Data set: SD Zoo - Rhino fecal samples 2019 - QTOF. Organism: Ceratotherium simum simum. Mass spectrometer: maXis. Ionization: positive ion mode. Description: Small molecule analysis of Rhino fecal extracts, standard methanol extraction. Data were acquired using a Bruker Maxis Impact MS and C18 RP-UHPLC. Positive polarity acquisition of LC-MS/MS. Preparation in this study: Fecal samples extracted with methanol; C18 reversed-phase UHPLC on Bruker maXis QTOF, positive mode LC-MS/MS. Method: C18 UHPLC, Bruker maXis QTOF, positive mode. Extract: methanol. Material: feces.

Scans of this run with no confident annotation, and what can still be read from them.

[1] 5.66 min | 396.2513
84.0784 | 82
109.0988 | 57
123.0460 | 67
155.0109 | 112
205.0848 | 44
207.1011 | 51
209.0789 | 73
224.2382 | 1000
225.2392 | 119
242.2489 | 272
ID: Likely formula C18H38NO6P ([M+H]+, ion C18H39NO6P+). (p = 0.78).
Fragment ions: 155.0109: C3H8O5P+; 205.0848: C12H13O3+; 207.1011: C12H15O3+; 224.2382: C15H30N+; 242.2489: C15H32NO+

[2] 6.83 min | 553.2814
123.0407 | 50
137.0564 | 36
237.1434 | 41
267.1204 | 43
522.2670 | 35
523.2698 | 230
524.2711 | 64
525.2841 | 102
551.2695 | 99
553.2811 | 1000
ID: Ion formula probably C30H42NaO8+. A better scan would help confirm this. (p = 0.74).
Fragment ions: 523.2698: C29H40NaO7+ (loss of CH2O); 525.2841: C29H42NaO7+ (loss of CO); 553.2811: C30H42NaO8+ precursor

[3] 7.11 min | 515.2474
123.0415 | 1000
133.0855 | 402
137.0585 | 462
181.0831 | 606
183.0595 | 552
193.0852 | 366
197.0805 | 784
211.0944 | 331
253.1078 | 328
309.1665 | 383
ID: Ion formula probably C23H40NaO11+. A better scan would help confirm this. (p = 0.75).
Fragment ions: 133.0855: C6H13O3+; 211.0944: C9H16NaO4+; 253.1078: C13H17O5+; 309.1665: C15H26NaO5+

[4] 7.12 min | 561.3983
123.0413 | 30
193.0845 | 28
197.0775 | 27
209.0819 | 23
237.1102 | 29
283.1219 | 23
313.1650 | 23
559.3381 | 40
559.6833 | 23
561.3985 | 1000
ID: Ion formula probably C28H58NaO9+. (p = 0.55).
Possible structures for C28H58O9 [M+Na]+ (probability): Octaethylene glycol monododecyl ether, CCCCCCCCCCCCOCCOCCOCCOCCOCCOCCOCCOCCO: 0.38; something else: 0.62

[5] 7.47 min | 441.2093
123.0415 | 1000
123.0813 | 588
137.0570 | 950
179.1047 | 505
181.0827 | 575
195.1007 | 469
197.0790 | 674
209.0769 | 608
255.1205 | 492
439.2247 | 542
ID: Likely formula C20H34O9 ([M+Na]+, ion C20H34NaO9+). A better scan would help confirm this. (p = 0.80).
Fragment ions: 123.0813: C8H11O+; 179.1047: C9H16NaO2+

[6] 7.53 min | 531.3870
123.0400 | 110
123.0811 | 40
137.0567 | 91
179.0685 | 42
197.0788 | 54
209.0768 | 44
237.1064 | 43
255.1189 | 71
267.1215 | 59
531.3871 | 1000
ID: Fragments with one fitting formula: 123.0811 C8H11O+. No confident formula. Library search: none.

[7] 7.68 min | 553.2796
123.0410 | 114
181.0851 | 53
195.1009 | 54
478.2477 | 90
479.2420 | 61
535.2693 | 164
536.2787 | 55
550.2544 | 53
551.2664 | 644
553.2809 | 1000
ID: Ion formula probably C30H42NaO8+. A better scan would help confirm this.

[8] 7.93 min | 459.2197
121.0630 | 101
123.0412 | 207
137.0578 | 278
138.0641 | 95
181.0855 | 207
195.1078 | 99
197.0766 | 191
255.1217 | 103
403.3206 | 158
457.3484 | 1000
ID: Likely magnesium adduct ion: MgC16H38N3O8Cl+. (p = 0.85)

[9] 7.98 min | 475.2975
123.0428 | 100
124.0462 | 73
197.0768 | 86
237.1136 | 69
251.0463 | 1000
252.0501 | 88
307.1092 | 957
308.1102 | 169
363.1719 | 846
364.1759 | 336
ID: Likely formula C28H43O4P ([M+H]+, ion C28H44O4P+). Class: Organic phosphoric acids and derivatives. (p = 0.87).
Fragment ions: 251.0463: C12H12O4P+; 307.1092: C16H20O4P+; 363.1719: C20H28O4P+
Possible structures for C28H43O4P [M+H]+ (probability): bis(2,4-ditert-butylphenyl) hydrogen phosphate, CC(C)(C)c1ccc(OP(=O)(O)Oc2ccc(C(C)(C)C)cc2C(C)(C)C)c(C(C)(C)C)c1: 0.30; bis(2,6-ditert-butylphenyl) hydrogen phosphate, CC(C)(C)c1cccc(C(C)(C)C)c1OP(=O)(O)Oc1c(C(C)(C)C)cccc1C(C)(C)C: 0.07; CC(C)(C)CC(C)(C)c1ccc(OP(=O)(O)Oc2ccc(C(C)(C)CC(C)(C)C)cc2)cc1: 0.04; bis(3,5-ditert-butylphenyl) hydrogen phosphate, CC(C)(C)c1cc(OP(=O)(O)Oc2cc(C(C)(C)C)cc(C(C)(C)C)c2)cc(C(C)(C)C)c1: 0.03; something else: 0.56

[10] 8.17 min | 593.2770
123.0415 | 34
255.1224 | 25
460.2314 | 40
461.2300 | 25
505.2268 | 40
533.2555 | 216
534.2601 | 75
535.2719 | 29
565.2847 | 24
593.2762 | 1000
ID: Ion formula probably C32H42NaO9+. A better scan would help confirm this. (p = 0.70).
Fragment ions: 461.2300: C27H34NaO5+; 533.2555: C32H37O7+ (loss of H5NaO2); 535.2719: C32H39O7+ (loss of H3NaO2); 593.2762: C32H42NaO9+ precursor

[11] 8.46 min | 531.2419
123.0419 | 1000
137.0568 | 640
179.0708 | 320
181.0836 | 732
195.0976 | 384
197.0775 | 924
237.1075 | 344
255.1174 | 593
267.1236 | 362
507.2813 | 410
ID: Ion formula probably C25H39O12+. A better scan would help confirm this. Much of the strong signal is not assigned to this ion.

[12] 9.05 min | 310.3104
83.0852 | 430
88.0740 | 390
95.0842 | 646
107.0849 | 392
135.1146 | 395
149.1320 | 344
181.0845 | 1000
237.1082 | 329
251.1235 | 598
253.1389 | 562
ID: The ion is C20H40NO+. A better scan would help confirm this. Much of the strong signal is not assigned to this ion.

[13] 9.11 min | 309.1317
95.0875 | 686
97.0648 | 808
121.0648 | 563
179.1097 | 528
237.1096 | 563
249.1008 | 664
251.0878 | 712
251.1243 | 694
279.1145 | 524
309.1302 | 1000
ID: Ion formula probably C14H22NaO6+. A better scan would help confirm this. (p = 0.71).
Fragment ions: 97.0648: C6H9O+; 251.0878: C11H16NaO5+ (loss of C3H6O); 251.1243: C12H20NaO4+ (loss of C2H2O2); 309.1302: C14H22NaO6+ precursor

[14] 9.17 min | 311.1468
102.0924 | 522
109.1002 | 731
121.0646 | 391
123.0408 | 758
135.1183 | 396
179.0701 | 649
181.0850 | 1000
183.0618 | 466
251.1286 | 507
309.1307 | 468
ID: Ion formula probably C14H24NaO6+. A better scan would help confirm this. (p = 0.80).
Fragment ions: 109.1002: C8H13+; 251.1286: C14H19O4+ (loss of H5NaO2)

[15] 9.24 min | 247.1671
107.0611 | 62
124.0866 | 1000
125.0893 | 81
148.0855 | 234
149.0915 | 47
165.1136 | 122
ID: Ion formula probably C12H19N6+. (p = 0.74).
Fragment ions: 107.0611: C6H7N2+; 124.0866: C6H10N3+; 148.0855: C8H10N3+ (loss of C4H9N3); 165.1136: C8H13N4+ (loss of C4H6N2)

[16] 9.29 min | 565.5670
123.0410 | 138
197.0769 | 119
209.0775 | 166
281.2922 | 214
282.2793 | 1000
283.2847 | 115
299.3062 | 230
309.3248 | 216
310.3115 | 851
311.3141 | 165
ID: Likely formula C36H72N2O2 ([M+H]+, ion C36H73N2O2+). A better scan would help confirm this. (p = 0.70).
Fragment ions: 282.2793: C18H36NO+; 299.3062: C18H39N2O+; 309.3248: C20H41N2+; 310.3115: C20H40NO+
Possible structures for C36H72N2O2 [M+H]+ (probability): N-[2-(hexadecanoylamino)ethyl]octadecanamide, CCCCCCCCCCCCCCCCCC(=O)NCCNC(=O)CCCCCCCCCCCCCCC: 0.16; N-[4-(hexadecanoylamino)butyl]hexadecanamide, CCCCCCCCCCCCCCCC(=O)NCCCCNC(=O)CCCCCCCCCCCCCCC: 0.08; something else: 0.76

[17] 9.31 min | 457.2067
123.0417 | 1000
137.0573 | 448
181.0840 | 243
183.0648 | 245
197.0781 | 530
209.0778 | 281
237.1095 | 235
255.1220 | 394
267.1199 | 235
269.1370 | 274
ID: No confident formula. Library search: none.

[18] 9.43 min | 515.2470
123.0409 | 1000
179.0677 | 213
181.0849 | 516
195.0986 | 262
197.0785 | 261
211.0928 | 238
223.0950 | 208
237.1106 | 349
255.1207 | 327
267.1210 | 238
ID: Ion formula probably C23H40NaO11+. A better scan would help confirm this. (p = 0.74).
Fragment ions: 211.0928: C9H16NaO4+

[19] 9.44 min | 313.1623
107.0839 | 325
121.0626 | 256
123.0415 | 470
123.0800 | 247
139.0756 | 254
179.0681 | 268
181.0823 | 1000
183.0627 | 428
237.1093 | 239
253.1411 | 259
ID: Likely formula C14H26O6 ([M+Na]+, ion C14H26NaO6+). A better scan would help confirm this. (p = 0.71).
Fragment ions: 123.0800: C8H11O+; 139.0756: C8H11O2+

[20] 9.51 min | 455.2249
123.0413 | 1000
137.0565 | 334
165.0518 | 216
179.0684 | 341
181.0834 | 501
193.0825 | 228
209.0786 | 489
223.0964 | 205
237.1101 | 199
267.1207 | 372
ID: Likely formula C21H36O9 ([M+Na]+, ion C21H36NaO9+). A better scan would help confirm this. (p = 0.78)

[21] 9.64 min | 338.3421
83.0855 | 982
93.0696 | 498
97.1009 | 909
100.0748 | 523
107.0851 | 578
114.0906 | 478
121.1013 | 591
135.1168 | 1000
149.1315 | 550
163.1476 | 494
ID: Likely formula C22H43NO ([M+H]+, ion C22H44NO+). Class: Fatty Acyls. (p = 0.96).
Fragment ions: 83.0855: C6H11+; 93.0696: C7H9+; 97.1009: C7H13+; 100.0748: C5H10NO+; 107.0851: C8H11+; 114.0906: C6H12NO+; 121.1013: C9H13+; 135.1168: C10H15+; 149.1315: C11H17+; 163.1476: C12H19+

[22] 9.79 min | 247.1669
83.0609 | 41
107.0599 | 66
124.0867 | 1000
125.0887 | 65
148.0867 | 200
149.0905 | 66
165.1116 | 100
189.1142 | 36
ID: Ion formula probably C12H19N6+. (p = 0.74).
Fragment ions: 83.0609: C4H7N2+; 107.0599: C6H7N2+; 124.0867: C6H10N3+; 148.0867: C8H10N3+ (loss of C4H9N3)

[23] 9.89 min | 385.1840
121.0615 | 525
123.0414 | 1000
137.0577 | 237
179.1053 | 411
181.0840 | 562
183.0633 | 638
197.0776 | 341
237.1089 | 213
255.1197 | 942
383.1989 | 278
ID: Ion formula probably C17H30NaO8+. (p = 0.60)

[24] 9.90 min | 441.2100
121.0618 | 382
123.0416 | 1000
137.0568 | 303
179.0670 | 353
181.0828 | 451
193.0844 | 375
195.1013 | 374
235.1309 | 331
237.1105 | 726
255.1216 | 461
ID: Likely formula C20H34O9 ([M+Na]+, ion C20H34NaO9+). A better scan would help confirm this. (p = 0.78)

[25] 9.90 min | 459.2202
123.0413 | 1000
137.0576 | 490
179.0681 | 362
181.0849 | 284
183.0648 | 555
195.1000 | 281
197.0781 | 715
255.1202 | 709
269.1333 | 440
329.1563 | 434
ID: Ion formula probably C20H36NaO10+. Another ion of the same compound would help confirm this. (p = 0.76).
Fragment ions: 329.1563: C14H26NaO7+

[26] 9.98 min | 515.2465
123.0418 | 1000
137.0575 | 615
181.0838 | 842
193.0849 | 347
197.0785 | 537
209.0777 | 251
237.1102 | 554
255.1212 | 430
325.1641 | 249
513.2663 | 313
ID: Ion formula probably C23H40NaO11+. A better scan would help confirm this. (p = 0.72)

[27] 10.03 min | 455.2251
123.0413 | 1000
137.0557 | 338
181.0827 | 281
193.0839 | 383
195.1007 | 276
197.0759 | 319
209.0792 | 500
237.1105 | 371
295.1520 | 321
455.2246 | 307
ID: Likely formula C21H36O9 ([M+Na]+, ion C21H36NaO9+). (p = 0.89)

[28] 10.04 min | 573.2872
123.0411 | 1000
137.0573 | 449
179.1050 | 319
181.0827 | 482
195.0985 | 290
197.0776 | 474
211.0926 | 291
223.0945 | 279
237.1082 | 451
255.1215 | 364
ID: Candidate ion formulas, none certain: C26H46NaO12+, score 0.12. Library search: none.

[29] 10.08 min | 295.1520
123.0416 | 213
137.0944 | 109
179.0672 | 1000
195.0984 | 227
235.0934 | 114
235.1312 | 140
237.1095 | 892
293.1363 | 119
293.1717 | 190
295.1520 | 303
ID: Ion formula probably C14H24NaO5+. (p = 0.80).
Fragment ions: 137.0944: C7H14NaO+; 235.0934: C11H16NaO4+ (loss of C3H8O)
Possible structures for C14H24O5 [M+Na]+ (probability): 1,2-bis[(4S)-2,2-dimethyl-1,3-dioxolan-4-yl]but-3-en-2-ol, C=CC(O)(CC1COC(C)(C)O1)C1COC(C)(C)O1: 0.16; something else: 0.84

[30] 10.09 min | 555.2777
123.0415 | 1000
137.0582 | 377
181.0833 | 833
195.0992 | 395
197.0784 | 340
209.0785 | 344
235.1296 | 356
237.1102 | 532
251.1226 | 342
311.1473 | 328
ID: Candidate ion formulas, none certain: C26H44NaO11+, score 0.09. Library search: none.
